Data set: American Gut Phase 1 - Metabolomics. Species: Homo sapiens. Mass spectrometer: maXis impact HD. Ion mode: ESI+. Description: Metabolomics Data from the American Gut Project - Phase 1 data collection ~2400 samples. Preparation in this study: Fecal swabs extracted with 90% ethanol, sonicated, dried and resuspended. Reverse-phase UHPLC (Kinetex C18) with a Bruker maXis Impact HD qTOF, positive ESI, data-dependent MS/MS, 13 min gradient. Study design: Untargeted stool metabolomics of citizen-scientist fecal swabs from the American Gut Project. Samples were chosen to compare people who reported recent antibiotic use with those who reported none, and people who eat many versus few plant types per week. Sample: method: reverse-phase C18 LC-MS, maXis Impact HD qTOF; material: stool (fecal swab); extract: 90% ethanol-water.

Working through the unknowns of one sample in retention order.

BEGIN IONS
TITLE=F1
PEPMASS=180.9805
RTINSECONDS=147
76.9777 473 C2H2ClO+
78.9942 75 C2H4ClO+
81.0329 234 C5H5O+ (loss of CH2Cl2O)
89.0126 193
98.9999 138 C5H4Cl+ (loss of CH3ClO2)
109.0259 122
113.9843 62
117.0092 289 C5H6ClO+ (loss of CHClO)
118.9970 112
134.9760 198 C5H5Cl2+ (loss of CH2O2)
145.0052 317 C6H6ClO2+ (loss of HCl)
146.9985 65
162.9705 229 C6H5Cl2O+ (loss of H2O)
163.0105 216
163.9714 99
164.9655 94
165.0105 62
180.9807 999 C6H7Cl2O2+ precursor
END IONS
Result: Ion formula probably C6H7Cl2O2+. This scan alone may not settle the call.
Possible structures for C6H6Cl2O2 [M+H]+ (probability): 1,6-dichlorohex-3-ene-2,5-dione, O=C(C=CC(=O)CCl)CCl, p=0.17; not listed, p=0.83

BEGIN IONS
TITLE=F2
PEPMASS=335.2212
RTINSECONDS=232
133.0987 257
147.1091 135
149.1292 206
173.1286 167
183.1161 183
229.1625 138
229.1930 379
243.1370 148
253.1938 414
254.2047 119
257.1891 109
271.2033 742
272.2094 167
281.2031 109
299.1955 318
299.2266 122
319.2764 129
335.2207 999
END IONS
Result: Likely formula C20H30O4 ([M+H]+, ion C20H31O4+).

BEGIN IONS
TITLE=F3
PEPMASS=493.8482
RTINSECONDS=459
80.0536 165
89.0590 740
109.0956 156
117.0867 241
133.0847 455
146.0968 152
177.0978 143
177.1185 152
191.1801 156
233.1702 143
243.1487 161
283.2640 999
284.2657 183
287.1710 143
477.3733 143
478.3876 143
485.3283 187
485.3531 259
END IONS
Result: Low-mass fragments fit 146.0968 C10H12N+, 89.0590 C4H9O2+. Possible markers: 89.0590 (polyethylene glycol unit).

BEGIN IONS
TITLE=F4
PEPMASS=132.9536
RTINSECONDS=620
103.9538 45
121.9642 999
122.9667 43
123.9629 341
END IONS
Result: Reads as inorganic or metal-containing ion.
